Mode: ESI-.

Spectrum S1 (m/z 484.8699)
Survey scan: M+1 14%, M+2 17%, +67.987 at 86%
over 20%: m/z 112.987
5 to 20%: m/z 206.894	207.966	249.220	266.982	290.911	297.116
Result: Reads as inorganic or metal-containing ion. A better scan would help confirm this. tR 712 s. CE 15.

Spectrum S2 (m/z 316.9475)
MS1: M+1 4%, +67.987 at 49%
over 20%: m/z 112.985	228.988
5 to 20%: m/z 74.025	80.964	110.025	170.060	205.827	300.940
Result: Not annotated. tR 722 s. CE 15.

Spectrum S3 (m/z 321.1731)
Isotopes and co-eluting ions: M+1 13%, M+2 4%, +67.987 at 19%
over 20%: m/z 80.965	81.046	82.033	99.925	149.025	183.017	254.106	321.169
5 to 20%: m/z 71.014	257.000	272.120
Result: No confident match or formula. tR 723 s. CE 15.

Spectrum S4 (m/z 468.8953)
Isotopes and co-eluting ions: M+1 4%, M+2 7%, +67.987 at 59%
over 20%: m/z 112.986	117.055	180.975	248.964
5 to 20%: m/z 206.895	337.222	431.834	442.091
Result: Likely salt cluster ion: C7H3O10F6Na3K-. tR 728 s. CE 15.

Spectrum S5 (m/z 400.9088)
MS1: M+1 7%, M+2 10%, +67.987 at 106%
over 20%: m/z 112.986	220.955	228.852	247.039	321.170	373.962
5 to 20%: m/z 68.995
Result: Likely salt cluster ion: C6H6O12Na4K-. A better scan would help confirm this. tR 728 s. CE 15.

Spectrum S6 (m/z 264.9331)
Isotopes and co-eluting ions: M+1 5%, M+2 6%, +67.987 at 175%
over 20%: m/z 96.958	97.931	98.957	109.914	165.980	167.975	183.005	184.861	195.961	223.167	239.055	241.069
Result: Reads as inorganic or metal-containing ion. A better scan would help confirm this. tR 735 s. CE 15.

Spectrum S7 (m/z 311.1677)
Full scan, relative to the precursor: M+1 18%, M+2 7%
over 20%: m/z 183.012 [C8H7O3S-]	311.168 [C17H27O3S- precursor]
5 to 20%: m/z 119.051 [C8H7O-]	180.073	184.017
up to 5%: m/z 93.034	170.005	184.012	185.009	197.028 [C9H9O3S-]	217.229
Result: C17H27O3S-; most likely C17H28O3S as [M-H]-. No structure assigned. A better scan would help confirm this. tR 761 s. CE 15.
Possible structures for C17H28O3S [M-H]- (probability): 35% 4-undecylbenzenesulfonic acid, CCCCCCCCCCCc1ccc(S(=O)(=O)O)cc1 | 3% 4-undecan-3-ylbenzenesulfonic acid, CCCCCCCCC(CC)c1ccc(S(=O)(=O)O)cc1 | 62% something else

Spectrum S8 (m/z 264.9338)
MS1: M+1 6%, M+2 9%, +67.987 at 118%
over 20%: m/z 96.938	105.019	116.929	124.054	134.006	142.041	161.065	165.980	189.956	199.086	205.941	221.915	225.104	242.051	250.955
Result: Reads as inorganic or metal-containing ion. A better scan would help confirm this. tR 784 s. CE 15.

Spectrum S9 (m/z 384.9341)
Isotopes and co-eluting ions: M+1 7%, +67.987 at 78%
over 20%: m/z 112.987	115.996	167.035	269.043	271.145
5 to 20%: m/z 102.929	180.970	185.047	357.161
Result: Reads as inorganic or metal-containing ion. A better scan would help confirm this. tR 795 s. CE 15.

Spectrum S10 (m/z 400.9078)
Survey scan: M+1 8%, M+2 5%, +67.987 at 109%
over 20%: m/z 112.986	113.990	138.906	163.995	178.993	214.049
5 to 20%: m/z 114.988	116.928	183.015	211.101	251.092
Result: Reads as inorganic or metal-containing ion. A better scan would help confirm this. tR 799 s. CE 15.

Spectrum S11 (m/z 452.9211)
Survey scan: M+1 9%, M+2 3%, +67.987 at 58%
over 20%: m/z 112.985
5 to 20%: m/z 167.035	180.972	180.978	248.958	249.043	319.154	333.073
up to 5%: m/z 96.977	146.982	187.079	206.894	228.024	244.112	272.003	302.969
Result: Likely salt cluster ion: C7H7O14Na6-. tR 800 s. CE 15.

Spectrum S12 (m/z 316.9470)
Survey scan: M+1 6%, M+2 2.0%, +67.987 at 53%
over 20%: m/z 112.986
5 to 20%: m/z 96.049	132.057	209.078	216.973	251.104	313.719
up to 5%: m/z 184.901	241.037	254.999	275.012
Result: Ranked ion formulas (unconfirmed): C10H6ClN2O4S2- (score 0.09, explains 43%). tR 803 s. CE 15.

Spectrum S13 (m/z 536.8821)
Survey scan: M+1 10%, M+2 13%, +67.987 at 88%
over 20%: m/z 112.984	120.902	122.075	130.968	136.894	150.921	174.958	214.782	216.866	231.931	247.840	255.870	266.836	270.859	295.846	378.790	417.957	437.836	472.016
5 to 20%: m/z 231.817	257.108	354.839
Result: Reads as inorganic or metal-containing ion. A better scan would help confirm this. tR 804 s. CE 15.

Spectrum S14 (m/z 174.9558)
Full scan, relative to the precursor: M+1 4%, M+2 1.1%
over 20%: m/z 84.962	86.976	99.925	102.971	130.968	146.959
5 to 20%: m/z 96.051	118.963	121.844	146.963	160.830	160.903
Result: Likely calcium adduct ion: CaC4H2NO3Na-. tR 806 s. CE 15.

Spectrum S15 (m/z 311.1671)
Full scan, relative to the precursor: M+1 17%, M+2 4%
over 20%: m/z 183.012 [C8H7O3S-]	184.021	311.168 [C17H27O3S- precursor]
5 to 20%: m/z 119.051 [C8H7O-]	130.965	150.904	152.898	156.891	168.993	174.956	184.009	184.014	185.020	247.806	251.796
up to 5%: m/z 86.976	116.928	116.932	136.929	163.885	223.891	254.094
Result: Best ion formula, uncertain: C17H27O3S-. tR 810 s. CE 15.
Possible structures for C17H28O3S [M-H]- (probability): 13% 4-undecylbenzenesulfonic acid, CCCCCCCCCCCc1ccc(S(=O)(=O)O)cc1 | 87% something else

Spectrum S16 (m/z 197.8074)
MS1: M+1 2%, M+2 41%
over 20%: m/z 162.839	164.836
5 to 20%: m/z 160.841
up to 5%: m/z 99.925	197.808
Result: Reads as inorganic or metal-containing ion. tR 814 s. CE 15.

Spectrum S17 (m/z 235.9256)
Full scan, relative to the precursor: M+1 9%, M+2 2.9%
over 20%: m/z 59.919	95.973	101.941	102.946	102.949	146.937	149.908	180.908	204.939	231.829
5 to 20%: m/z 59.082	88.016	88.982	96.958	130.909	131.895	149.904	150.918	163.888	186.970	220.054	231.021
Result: Reads as inorganic or metal-containing ion. A better scan would help confirm this. tR 822 s. CE 15.

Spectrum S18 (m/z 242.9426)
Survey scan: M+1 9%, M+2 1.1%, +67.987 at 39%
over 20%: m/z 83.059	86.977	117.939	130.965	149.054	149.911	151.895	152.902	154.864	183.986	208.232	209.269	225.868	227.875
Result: Reads as inorganic or metal-containing ion. A better scan would help confirm this. tR 824 s. CE 15.

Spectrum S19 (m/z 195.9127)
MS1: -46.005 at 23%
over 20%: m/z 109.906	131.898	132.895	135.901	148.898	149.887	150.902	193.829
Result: The ion is C5HCl3NO-. A better scan would help confirm this. Much of the strong signal is not assigned to this ion. tR 824 s. CE 15.

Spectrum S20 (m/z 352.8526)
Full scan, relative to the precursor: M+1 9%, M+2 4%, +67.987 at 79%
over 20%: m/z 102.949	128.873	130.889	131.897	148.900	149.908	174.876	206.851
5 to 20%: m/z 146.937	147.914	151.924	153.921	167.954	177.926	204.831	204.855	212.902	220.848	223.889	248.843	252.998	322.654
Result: Reads as inorganic or metal-containing ion. A better scan would help confirm this. tR 831 s. CE 15.

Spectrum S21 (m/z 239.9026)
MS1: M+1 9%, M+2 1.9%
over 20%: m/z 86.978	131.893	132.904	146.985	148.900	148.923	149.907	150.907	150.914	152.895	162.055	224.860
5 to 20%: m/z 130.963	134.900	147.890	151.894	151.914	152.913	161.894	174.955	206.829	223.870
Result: Reads as inorganic or metal-containing ion. A better scan would help confirm this. tR 834 s. CE 15.

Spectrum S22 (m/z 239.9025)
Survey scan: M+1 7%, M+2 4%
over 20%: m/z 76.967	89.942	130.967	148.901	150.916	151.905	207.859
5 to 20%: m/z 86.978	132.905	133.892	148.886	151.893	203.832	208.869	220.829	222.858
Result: Reads as inorganic or metal-containing ion. A better scan would help confirm this. tR 859 s. CE 15.

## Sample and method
Acquired on: Waters SYNAPT G2-S
